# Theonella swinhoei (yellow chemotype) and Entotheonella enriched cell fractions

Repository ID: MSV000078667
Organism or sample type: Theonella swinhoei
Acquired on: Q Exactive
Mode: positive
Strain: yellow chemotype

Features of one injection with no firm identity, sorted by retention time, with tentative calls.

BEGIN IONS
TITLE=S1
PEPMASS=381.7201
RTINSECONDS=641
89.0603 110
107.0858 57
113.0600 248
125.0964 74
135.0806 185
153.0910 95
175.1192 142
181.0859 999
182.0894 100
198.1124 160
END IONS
Fragments with one fitting formula: 107.0858 C8H11+, 89.0603 C4H9O2+.

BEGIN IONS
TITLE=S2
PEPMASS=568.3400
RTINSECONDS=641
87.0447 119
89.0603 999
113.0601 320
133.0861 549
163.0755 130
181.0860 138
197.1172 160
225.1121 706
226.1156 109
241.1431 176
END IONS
Fragments with one fitting formula: 89.0603 C4H9O2+, 87.0447 C4H7O2+. Commonly read as 89.0603 (polyethylene glycol unit), though other structures fit.

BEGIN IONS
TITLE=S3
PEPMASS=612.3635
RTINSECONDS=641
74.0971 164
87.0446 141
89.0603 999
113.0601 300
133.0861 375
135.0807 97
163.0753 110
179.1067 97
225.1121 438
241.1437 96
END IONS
Fragments with one fitting formula: 89.0603 C4H9O2+, 87.0446 C4H7O2+, 74.0971 C4H12N+. Commonly read as 89.0603 (polyethylene glycol unit), though other structures fit.

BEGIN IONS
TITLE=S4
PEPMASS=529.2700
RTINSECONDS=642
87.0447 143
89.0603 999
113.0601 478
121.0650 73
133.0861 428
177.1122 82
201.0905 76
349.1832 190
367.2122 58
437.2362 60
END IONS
Fragments with one fitting formula: 89.0603 C4H9O2+, 87.0447 C4H7O2+. Commonly read as 89.0603 (polyethylene glycol unit), though other structures fit.

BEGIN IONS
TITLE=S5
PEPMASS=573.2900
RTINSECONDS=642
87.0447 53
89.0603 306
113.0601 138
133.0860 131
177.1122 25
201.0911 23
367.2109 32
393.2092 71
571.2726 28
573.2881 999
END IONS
Formula candidates: C26H46NaO12+ (91% of fragment height). Fragments with one fitting formula: 89.0603 C4H9O2+, 87.0447 C4H7O2+. Commonly read as 89.0603 (polyethylene glycol unit), though other structures fit.

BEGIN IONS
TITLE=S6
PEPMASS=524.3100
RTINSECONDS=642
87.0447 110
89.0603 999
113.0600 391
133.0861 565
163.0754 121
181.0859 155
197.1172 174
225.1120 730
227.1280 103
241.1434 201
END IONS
Fragments with one fitting formula: 89.0603 C4H9O2+, 87.0447 C4H7O2+. Commonly read as 89.0603 (polyethylene glycol unit), though other structures fit.

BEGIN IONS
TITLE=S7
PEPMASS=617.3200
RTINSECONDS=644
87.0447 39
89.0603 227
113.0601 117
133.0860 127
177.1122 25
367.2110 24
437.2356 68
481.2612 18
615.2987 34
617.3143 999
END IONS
Fragments with one fitting formula: 89.0603 C4H9O2+, 87.0447 C4H7O2+. Commonly read as 89.0603 (polyethylene glycol unit), though other structures fit.

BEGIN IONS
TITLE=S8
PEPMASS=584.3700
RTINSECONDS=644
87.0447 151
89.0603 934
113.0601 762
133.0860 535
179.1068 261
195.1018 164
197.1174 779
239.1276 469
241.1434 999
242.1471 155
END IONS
Fragments with one fitting formula: 89.0603 C4H9O2+, 87.0447 C4H7O2+. Commonly read as 89.0603 (polyethylene glycol unit), though other structures fit.

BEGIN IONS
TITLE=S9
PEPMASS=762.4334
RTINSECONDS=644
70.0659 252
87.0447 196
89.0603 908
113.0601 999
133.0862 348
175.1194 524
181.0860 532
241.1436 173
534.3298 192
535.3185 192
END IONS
Best ion formula, uncertain: C38H60N5O11+. A better scan would help confirm this. Estimated probability 0.72.

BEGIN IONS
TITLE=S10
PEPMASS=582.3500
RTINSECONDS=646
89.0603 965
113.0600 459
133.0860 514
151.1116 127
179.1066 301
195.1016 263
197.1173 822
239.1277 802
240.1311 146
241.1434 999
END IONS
Fragments with one fitting formula: 89.0603 C4H9O2+. Commonly read as 89.0603 (polyethylene glycol unit), though other structures fit.

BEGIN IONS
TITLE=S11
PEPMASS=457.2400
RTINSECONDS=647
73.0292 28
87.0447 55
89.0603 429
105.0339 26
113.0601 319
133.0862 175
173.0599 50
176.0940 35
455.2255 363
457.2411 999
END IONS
Fragments with one fitting formula: 89.0603 C4H9O2+, 87.0447 C4H7O2+, 73.0292 C3H5O2+. Commonly read as 89.0603 (polyethylene glycol unit), though other structures fit.

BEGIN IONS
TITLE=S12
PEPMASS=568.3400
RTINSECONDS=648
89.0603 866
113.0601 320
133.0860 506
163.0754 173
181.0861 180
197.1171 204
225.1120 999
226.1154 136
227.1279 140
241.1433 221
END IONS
Formula candidates: C30H51NO7P+ (93% of fragment height). The first would be C30H50NO7P as [M+H]+. If C30H51NO7P+: main product ions: 241.1433 C13H21O4+, 225.1120 C12H17O4+, 197.1171 C11H17O3+, 181.0861 C10H13O3+, 163.0754 C10H11O2+, 113.0601 C6H9O2+.

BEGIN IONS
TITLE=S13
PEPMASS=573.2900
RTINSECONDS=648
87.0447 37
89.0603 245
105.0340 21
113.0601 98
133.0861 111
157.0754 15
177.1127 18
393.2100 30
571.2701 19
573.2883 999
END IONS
Fragments with one fitting formula: 89.0603 C4H9O2+, 87.0447 C4H7O2+. Commonly read as 89.0603 (polyethylene glycol unit), though other structures fit.

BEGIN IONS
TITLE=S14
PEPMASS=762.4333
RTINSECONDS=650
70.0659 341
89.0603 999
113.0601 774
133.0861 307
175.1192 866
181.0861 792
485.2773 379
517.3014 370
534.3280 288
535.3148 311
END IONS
Best ion formula, uncertain: C38H60N5O11+. A better scan would help confirm this. Estimated probability 0.76.

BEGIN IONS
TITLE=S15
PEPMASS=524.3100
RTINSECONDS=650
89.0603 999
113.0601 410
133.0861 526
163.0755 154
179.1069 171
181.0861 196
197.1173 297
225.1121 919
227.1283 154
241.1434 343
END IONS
Fragments with one fitting formula: 89.0603 C4H9O2+. Commonly read as 89.0603 (polyethylene glycol unit), though other structures fit.
